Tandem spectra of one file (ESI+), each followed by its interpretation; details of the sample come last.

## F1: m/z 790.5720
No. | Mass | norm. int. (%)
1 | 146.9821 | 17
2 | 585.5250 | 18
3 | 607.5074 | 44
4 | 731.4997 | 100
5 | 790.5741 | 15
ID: C44H82NNaO7P+; most likely C44H82NO7P as [M+Na]+. No structure assigned. Class: Glycerophospholipids. Elutes at 20.1 min.
Assigned peaks: 790.5741: precursor | 731.4997: C41H73NaO7P+ (C3H9N lost) | 146.9821: C2H5NaO4P+

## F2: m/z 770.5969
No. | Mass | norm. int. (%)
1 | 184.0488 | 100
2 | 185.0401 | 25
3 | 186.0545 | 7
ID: Ion formula probably C47H80NO7+. A better scan would help confirm this. Much of the strong signal is not assigned to this ion. Elutes at 20.2 min.

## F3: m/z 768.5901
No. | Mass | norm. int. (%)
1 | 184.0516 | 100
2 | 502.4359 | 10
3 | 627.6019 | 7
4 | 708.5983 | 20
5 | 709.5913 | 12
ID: Ion formula probably C44H83NO7P+. Class: Glycerophospholipids. Elutes at 20.4 min.
Assigned peaks: 709.5913: C43H82O5P+ (CHNO2 lost)

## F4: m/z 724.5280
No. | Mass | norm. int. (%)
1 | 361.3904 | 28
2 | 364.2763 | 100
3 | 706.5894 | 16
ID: Ion formula probably C41H75NO7P+. A better scan would help confirm this. Elutes at 20.3 min.

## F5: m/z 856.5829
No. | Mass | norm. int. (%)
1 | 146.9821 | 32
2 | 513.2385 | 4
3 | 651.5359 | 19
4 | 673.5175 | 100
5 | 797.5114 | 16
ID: A weak lead: PC 40:6, C48H84NO8P, [M+Na]+. Elutes at 20.4 min.
Assigned peaks: 797.5114: C45H75NaO8P+ (C3H9N lost) | 146.9821: C2H5NaO4P+

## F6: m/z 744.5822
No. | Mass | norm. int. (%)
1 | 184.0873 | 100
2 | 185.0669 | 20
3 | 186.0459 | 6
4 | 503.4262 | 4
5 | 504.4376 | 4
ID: Ion formula probably C42H81NO7P+. The selected precursor is its M+2 isotope peak. Elutes at 20.2 min.

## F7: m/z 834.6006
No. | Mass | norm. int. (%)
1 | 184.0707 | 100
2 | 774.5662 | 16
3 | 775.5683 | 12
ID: Ion formula C48H85NO8P+; adduct and structure open. Elutes at 20.3 min.

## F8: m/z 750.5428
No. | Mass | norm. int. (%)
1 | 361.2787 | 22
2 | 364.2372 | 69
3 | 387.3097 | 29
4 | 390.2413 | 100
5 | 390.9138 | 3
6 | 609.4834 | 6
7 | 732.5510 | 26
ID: Ion formula probably C43H77NO7P+. Class: Glycerophospholipids. Elutes at 20.4 min.
Assigned peaks: 609.4834: C33H70O7P+

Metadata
Species: Homo sapiens
MS platform: LTQ Velos ETD
Material: blood plasma
Method: LC-MS/MS lipidomics positive mode
Clinical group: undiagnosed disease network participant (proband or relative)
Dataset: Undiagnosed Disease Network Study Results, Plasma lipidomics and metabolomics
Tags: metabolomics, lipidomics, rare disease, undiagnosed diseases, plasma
